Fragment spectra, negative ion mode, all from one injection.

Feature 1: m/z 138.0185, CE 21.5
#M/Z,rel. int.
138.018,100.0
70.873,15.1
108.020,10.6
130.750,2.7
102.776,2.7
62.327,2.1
Reads as inorganic or metal-containing ion. This scan alone may not settle the call. Elutes at 1321 s.

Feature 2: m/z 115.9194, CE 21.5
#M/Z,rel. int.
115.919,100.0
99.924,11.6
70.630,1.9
Reads as inorganic or metal-containing ion. This scan alone may not settle the call. Elutes at 1336 s.

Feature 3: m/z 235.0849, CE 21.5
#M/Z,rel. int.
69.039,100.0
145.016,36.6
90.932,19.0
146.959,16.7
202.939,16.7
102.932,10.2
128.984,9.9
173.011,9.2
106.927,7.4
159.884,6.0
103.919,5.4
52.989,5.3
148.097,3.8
Reads as inorganic or metal-containing ion. This scan alone may not settle the call. Elutes at 1322 s.

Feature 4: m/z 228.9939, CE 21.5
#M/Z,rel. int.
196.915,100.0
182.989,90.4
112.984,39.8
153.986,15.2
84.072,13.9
Tentative composition C4H3F6O4-. This ion alone may not settle the call. Elutes at 1324 s.

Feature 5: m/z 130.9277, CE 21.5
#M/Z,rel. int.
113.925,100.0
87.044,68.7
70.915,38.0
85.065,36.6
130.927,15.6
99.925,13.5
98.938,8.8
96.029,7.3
Reads as inorganic or metal-containing ion. The spectrum may be mixed. Elutes at 1336 s.

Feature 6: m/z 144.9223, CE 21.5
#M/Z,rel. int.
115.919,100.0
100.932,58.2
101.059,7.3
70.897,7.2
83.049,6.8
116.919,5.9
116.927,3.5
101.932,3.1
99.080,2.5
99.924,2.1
Reads as inorganic or metal-containing ion. Elutes at 1337 s.

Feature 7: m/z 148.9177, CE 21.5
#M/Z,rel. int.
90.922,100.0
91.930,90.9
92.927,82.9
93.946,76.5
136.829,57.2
Reads as inorganic or metal-containing ion. Elutes at 1329 s.

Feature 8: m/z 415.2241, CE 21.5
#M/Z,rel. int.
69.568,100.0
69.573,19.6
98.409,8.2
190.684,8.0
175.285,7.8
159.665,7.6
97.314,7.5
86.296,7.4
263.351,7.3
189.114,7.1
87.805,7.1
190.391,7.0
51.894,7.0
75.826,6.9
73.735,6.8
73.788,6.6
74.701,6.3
Tentative composition C23H31N2O5-. This ion alone may not settle the call. Much of the strong signal is not assigned to this ion. Elutes at 1335 s.

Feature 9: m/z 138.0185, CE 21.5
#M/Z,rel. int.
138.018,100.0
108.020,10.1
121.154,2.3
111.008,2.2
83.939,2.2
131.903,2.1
Reads as inorganic or metal-containing ion. This scan alone may not settle the call. Elutes at 1333 s.

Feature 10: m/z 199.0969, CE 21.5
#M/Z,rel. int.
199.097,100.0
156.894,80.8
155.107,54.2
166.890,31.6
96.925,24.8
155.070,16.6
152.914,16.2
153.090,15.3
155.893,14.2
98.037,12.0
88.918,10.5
Mass differences fit CO2 to 155.107. Formula: undetermined. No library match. The spectrum may be mixed. Elutes at 1334 s.

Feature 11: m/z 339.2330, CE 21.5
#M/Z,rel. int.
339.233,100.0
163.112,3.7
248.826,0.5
[M-H]- of C23H32O2, probably 2,2`-Methylenebis(6-tert-butyl-p-cresol), Cc1cc(Cc2cc(C)cc(C(C)(C)C)c2O)c(O)c(C(C)(C)C)c1. Elutes at 1333 s.

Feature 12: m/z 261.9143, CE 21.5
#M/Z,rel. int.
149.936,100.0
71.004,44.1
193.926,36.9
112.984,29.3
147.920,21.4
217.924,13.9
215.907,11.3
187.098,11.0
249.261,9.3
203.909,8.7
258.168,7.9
Reads as inorganic or metal-containing ion. Elutes at 1338 s.

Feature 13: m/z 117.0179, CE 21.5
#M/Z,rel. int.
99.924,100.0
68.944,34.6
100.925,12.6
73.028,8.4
Reads as inorganic or metal-containing ion. The spectrum may be mixed. Elutes at 1337 s.

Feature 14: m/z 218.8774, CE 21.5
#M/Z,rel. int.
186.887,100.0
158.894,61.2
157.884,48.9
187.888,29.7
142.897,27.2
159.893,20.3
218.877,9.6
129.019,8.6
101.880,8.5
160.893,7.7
Reads as inorganic or metal-containing ion. Elutes at 1335 s.

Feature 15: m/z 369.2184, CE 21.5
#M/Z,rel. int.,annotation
295.182,100.0,C19H23N2O- loss of C3H6O2
233.166,64.8,C14H21N2O-
301.699,11.6,
309.842,11.3,
222.060,11.2,
88.867,9.6,
102.042,8.8,
Tentative composition C22H29N2O3-. This scan alone may not settle the call. Elutes at 1330 s.

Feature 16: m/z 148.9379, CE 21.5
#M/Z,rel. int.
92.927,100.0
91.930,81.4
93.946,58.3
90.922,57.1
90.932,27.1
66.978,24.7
Reads as inorganic or metal-containing ion. The spectrum may be mixed. Elutes at 1331 s.

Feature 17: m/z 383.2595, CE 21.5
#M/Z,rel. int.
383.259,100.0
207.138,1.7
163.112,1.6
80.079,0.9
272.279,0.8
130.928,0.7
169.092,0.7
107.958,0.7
Ion formula C25H35O3-; adduct and structure open. This scan alone may not settle the call. Elutes at 1329 s.

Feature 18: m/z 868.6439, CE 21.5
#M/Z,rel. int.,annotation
868.644,100.0,C49H91NO9P- precursor
279.233,66.3,C18H31O2-
367.359,19.8,C24H47O2-
219.145,8.8,
788.996,4.8,
317.913,4.5,
545.776,3.9,
210.022,3.6,
73.999,3.5,
Tentative composition C49H91NO9P-. Elutes at 1334 s.
Ranked candidates for C49H92NO9P [M-H]-: CCCCCC=CCC=CCCCCCCCC(=O)OC(COC(=O)CCCCCCCCCCCCCCC)COP(=O)(O)OCCNC(=O)CCCCCCCCC 0.17; CCCCCC=CCC=CCCCCCCCC(=O)OCC(COP(=O)(O)OCCNC(=O)CCCCC)OC(=O)CCCCCCCCCCCCCCCCCCC 0.04; CCCCCC=CCC=CCCCCCCCC(=O)OCC(COP(=O)(O)OCCNC(=O)CCCCCCC)OC(=O)CCCCCCCCCCCCCCCCC 0.04; none of these 0.75

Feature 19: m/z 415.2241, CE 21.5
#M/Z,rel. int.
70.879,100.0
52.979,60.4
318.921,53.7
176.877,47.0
Tentative composition C23H31N2O5-. Much of the strong signal is not assigned to this ion. Elutes at 1323 s.

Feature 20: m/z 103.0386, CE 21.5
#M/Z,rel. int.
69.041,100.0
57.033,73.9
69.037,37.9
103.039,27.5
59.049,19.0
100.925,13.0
Mass differences fit CO2 to 59.049, CH2O2 to 57.033. Formula: undetermined. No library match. Elutes at 1333 s.

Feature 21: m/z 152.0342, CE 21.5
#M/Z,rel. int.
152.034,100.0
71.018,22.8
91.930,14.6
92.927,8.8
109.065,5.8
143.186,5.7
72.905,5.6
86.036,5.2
Reads as inorganic or metal-containing ion. This scan alone may not settle the call. Elutes at 1331 s.

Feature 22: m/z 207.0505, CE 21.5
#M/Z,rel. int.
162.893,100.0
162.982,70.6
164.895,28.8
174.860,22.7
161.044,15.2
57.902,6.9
Reads as inorganic or metal-containing ion. The spectrum may be mixed. Elutes at 1329 s.

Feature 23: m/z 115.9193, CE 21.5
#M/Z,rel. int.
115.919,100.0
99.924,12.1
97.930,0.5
Reads as inorganic or metal-containing ion. This scan alone may not settle the call. Elutes at 1324 s.

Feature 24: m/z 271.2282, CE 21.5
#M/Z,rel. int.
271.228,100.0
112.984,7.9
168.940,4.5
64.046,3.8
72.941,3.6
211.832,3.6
Ion formula C16H31O3-; adduct and structure open. This scan alone may not settle the call. Elutes at 1327 s.

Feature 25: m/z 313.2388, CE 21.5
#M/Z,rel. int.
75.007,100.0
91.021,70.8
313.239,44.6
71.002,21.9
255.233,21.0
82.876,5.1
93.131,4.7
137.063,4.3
Ion formula C18H33O4-; adduct and structure open. This scan alone may not settle the call. Much of the strong signal is not assigned to this ion. The spectrum may be mixed. Elutes at 1324 s.

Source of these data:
Sample origin: Solanum lycopersicum
Acquired on: Thermo Q Exactive Plus Orbitrap
Study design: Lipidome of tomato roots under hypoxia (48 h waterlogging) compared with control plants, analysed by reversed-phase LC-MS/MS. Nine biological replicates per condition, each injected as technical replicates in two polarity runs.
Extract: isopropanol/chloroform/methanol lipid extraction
Strain: Moneymaker
Method: C30 reversed phase, negative mode
Treatment: control (no waterlogging)
Material: roots
Data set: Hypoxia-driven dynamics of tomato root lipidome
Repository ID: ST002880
